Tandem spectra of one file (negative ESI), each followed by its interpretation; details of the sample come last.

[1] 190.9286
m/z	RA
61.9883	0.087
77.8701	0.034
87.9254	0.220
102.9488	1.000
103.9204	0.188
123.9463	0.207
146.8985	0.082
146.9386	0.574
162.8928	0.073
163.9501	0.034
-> Likely inorganic or metal-containing ion. RT = 10.5 min CE 57.

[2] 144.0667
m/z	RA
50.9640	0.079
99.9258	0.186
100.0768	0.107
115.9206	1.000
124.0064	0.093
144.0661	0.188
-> Tentative composition C6H10NO3-. This scan alone may not settle the call. Some main peaks are unassigned, so the spectrum may be mixed. RT = 10.5 min CE 57.

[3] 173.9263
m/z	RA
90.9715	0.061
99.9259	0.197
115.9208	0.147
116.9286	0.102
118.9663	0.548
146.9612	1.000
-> Likely inorganic or metal-containing ion. RT = 10.5 min CE 57.

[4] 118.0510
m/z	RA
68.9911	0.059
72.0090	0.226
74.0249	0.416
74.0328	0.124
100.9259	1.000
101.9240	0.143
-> Composition C4H8NO3-; not identified further. RT = 10.5 min CE 57.

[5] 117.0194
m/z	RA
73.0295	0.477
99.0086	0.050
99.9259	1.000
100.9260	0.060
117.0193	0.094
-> Likely Succinic acid, O=C(O)CCC(=O)O (C4H6O4, [M-H]-). The spectrum may be mixed. RT = 10.5 min CE 57.

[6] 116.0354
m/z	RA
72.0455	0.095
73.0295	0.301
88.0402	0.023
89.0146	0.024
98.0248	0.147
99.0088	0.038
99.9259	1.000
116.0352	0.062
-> Composition C4H6NO3-; not identified further. Some main peaks are unassigned, so the spectrum may be mixed. The spectrum may be mixed. RT = 10.5 min CE 57.

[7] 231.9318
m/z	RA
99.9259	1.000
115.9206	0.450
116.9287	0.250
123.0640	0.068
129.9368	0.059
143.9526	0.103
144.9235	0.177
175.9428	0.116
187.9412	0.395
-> Likely inorganic or metal-containing ion. RT = 10.5 min CE 57.

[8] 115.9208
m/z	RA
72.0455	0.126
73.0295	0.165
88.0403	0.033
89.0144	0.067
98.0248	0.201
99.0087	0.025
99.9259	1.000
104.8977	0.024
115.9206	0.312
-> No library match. No confident formula. The spectrum may be mixed. RT = 10.5 min CE 57.

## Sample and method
Species named by the depositors: Eggerthella lenta
Mass spectrometer: Thermo Q Exactive HF hybrid Orbitrap
Run details: strain: c; arg group: R; sample: R_c_TP4i_2; time: 56; material: Bacterial culture supernatant
Title: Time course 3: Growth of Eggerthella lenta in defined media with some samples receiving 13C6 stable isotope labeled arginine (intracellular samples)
